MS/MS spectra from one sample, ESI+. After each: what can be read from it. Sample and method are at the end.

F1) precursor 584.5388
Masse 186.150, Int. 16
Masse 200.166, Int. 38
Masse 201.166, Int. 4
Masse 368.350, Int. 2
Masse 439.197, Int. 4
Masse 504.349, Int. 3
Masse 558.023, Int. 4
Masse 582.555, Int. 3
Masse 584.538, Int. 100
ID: Candidate ion formulas, none certain: C39H70NO2+ (49% of fragment height). Retention 8.4 min.

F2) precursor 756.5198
Masse 124.999, Int. 2
Masse 135.117, Int. 2
Masse 163.040, Int. 8 (C9H7O3+)
Masse 184.075, Int. 100 (C5H15NO4P+)
Masse 185.079, Int. 3
Masse 261.222, Int. 4 (C18H29O+)
Masse 263.238, Int. 3
Masse 306.281, Int. 6 (C20H36NO+)
Masse 317.249, Int. 5 (C21H33O2+)
Masse 337.276, Int. 2
Masse 597.490, Int. 59
Masse 598.493, Int. 24
Masse 599.498, Int. 6
ID: Tentative composition C41H75NO9P+. This ion alone may not settle the call. Retention 9.2 min.

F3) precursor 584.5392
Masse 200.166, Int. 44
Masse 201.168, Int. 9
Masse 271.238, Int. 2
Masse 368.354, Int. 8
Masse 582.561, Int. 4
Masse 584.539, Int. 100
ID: Candidate ion formulas, none certain: C39H70NO2+ (60% of fragment height). Retention 8.4 min.

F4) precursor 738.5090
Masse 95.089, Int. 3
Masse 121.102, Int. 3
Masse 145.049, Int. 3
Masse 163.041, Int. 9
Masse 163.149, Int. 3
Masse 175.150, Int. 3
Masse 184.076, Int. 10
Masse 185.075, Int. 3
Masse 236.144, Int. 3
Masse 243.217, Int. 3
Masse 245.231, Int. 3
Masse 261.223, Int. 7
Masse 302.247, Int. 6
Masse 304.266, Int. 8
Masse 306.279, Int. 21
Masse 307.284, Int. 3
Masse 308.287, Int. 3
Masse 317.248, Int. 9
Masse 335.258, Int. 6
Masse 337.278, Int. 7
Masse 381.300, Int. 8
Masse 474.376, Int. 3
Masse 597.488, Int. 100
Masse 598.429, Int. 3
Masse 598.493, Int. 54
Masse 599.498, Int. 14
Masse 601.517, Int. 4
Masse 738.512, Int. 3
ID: Composition C41H73NO8P+; not identified further. Retention 9.1 min.

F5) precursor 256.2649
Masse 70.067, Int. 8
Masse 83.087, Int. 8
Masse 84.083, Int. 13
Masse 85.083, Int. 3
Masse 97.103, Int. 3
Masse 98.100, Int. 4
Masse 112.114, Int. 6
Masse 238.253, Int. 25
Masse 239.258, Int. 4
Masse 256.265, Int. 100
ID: Composition C16H34NO+; not identified further. This scan alone may not settle the call. Retention 9.2 min.

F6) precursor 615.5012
Masse 109.102, Int. 3 (C8H13+)
Masse 119.085, Int. 4 (C9H11+)
Masse 121.102, Int. 3 (C9H13+)
Masse 133.101, Int. 5 (C10H13+)
Masse 135.117, Int. 4 (C10H15+)
Masse 145.102, Int. 4 (C11H13+)
Masse 147.118, Int. 4 (C11H15+)
Masse 149.133, Int. 6 (C11H17+)
Masse 159.119, Int. 3 (C12H15+)
Masse 161.131, Int. 3
Masse 163.150, Int. 4 (C12H19+)
Masse 173.134, Int. 3 (C13H17+)
Masse 175.148, Int. 4
Masse 189.165, Int. 5 (C14H21+)
Masse 200.165, Int. 5
Masse 201.165, Int. 3 (C15H21+)
Masse 203.181, Int. 2 (C15H23+)
Masse 261.222, Int. 5 (C18H29O+)
Masse 273.222, Int. 3 (C19H29O+)
Masse 275.238, Int. 3 (C19H31O+)
Masse 301.253, Int. 3
Masse 335.259, Int. 7 (C21H35O3+)
Masse 337.273, Int. 8
Masse 371.334, Int. 2 (C26H43O+)
Masse 505.437, Int. 3
Masse 517.427, Int. 3 (C33H57O4+ loss of C6H10O)
Masse 523.451, Int. 11
Masse 524.456, Int. 6
Masse 531.408, Int. 2 (C33H55O5+ loss of C6H12)
Masse 541.463, Int. 7 (C36H61O3+ loss of C3H6O2)
Masse 542.468, Int. 3
Masse 597.492, Int. 15 (C39H65O4+ loss of H2O)
Masse 598.497, Int. 6
Masse 612.572, Int. 12
Masse 613.576, Int. 7
Masse 615.501, Int. 100 (C39H67O5+ (precursor))
ID: Likely formula C39H66O5 ([M+H]+, ion C39H67O5+). Retention 9.1 min.

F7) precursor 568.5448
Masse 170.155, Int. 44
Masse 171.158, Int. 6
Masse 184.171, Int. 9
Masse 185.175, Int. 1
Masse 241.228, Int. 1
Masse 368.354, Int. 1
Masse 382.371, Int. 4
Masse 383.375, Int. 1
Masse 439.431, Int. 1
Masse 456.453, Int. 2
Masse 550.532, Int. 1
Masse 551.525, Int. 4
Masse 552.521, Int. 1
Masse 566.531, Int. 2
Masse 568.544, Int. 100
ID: Candidate ion formulas, none certain: C39H70NO+ (44% of fragment height). If right, neutral C39H69NO, [M+H]+. Under C39H70NO+: peaks explained: 184.171 C11H22NO+, 170.155 C10H20NO+. Retention 8.8 min.

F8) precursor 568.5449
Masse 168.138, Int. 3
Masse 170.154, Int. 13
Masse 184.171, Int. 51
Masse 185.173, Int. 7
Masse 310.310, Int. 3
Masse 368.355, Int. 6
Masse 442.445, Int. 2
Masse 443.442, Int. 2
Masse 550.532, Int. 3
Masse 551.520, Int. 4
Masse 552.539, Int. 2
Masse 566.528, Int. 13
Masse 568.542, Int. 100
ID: Candidate ion formulas, none certain: C39H70NO+ (46% of fragment height); C34H70N3O3+ (71% of fragment height). If right, neutral C39H69NO, [M+H]+. Under C39H70NO+: fragments: 551.520 C39H67O+, 184.171 C11H22NO+, 170.154 C10H20NO+. Retention 8.7 min.

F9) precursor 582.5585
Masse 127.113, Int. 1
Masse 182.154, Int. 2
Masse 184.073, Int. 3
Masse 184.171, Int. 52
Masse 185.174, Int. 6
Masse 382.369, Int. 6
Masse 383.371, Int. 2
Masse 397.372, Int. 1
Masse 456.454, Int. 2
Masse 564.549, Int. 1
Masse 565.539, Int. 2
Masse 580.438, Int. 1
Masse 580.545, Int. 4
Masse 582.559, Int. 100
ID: Candidate ion formulas, none certain: C35H72N3O3+ (63% of fragment height). Retention 9.1 min.

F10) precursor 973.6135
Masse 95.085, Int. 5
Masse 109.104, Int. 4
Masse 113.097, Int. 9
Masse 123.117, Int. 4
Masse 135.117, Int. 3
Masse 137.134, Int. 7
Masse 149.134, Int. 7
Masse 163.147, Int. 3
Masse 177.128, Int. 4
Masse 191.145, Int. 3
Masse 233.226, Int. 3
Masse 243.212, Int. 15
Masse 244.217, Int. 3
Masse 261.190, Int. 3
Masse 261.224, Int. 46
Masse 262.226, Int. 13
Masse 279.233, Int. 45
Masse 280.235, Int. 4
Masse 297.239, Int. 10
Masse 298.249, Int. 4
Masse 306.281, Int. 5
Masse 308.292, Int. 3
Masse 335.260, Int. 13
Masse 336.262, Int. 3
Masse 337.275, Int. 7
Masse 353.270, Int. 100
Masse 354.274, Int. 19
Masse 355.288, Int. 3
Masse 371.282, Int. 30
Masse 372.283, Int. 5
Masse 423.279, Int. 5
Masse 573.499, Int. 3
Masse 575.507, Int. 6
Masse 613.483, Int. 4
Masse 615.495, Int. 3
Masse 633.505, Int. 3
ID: By mass alone: 149.134 C11H17+, 137.134 C10H17+, 113.097 C7H13O+. Retention 8.8 min.

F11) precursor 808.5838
Masse 86.096, Int. 6 (C5H12N+)
Masse 146.983, Int. 83 (C2H5NaO4P+)
Masse 164.995, Int. 8
Masse 184.075, Int. 74
Masse 505.360, Int. 4
Masse 603.477, Int. 4
Masse 603.538, Int. 23
Masse 604.545, Int. 10
Masse 625.520, Int. 62
Masse 626.522, Int. 22
Masse 627.528, Int. 8
Masse 749.511, Int. 47 (C41H75NaO8P+ loss of C3H9N)
Masse 750.510, Int. 27 (C40H74NNaO8P+ loss of C4H10)
Masse 751.524, Int. 5
Masse 805.567, Int. 5
Masse 806.580, Int. 4
Masse 808.586, Int. 100
ID: Probably PC 36:2, C44H84NO8P, as [M+Na]+. This ion alone may not settle the call. Retention 8.7 min.

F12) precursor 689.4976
Masse 304.267, Int. 4
Masse 353.232, Int. 10 (C18H34NaO5+)
Masse 354.235, Int. 3
Masse 409.262, Int. 8 (C23H37O6+)
Masse 687.481, Int. 8
Masse 689.498, Int. 100 (C39H70NaO8+ (precursor))
ID: Tentative composition C39H70NaO8+. Retention 9.2 min.

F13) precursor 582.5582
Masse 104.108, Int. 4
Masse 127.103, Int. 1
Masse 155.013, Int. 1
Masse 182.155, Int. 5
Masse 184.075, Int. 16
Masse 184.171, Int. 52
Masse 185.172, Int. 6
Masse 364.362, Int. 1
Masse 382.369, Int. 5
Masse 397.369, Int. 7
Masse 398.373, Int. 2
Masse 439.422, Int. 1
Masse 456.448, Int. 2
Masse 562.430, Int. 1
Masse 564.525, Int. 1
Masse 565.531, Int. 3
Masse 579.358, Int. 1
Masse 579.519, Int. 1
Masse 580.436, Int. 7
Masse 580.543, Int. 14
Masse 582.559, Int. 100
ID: Candidate ion formulas, none certain: C35H72N3O3+ (56% of fragment height). If right, neutral C35H71N3O3, [M+H]+. Under C35H72N3O3+: fragments: 565.531 C35H69N2O3+, 397.369 C25H49O3+, 382.369 C24H48NO2+, 184.171 C11H22NO+, 182.155 C11H20NO+, 104.108 C5H14NO+. Retention 9.0 min.

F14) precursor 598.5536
Masse 182.155, Int. 2
Masse 200.166, Int. 47 (C11H22NO2+)
Masse 201.168, Int. 5
Masse 271.242, Int. 1
Masse 382.370, Int. 6 (C24H48NO2+)
Masse 383.374, Int. 2
Masse 456.455, Int. 1
Masse 598.554, Int. 100 (C35H72N3O4+ (precursor))
ID: Tentative composition C35H72N3O4+. Retention 8.7 min.

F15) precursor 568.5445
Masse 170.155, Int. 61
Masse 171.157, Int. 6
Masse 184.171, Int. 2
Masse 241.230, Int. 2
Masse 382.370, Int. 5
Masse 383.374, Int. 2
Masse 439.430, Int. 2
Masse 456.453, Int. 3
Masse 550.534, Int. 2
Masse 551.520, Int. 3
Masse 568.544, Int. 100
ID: Candidate ion formulas, none certain: C34H70N3O3+ (76% of fragment height); C39H70NO+ (48% of fragment height). If right, neutral C34H69N3O3, [M+H]+. Under C34H70N3O3+: peaks explained: 551.520 C34H67N2O3+, 456.453 C27H58N3O2+, 382.370 C24H48NO2+, 170.155 C10H20NO+. Retention 8.8 min.

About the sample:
Source given for the study: food metagenome
Acquired on: maXis
Extract: ethanol-water
Method: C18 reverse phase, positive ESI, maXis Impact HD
Material: food
Dataset: GFOP - Food - Plate1-26;28
Tags: Food, Global FoodOmics, GFOP, Beverage
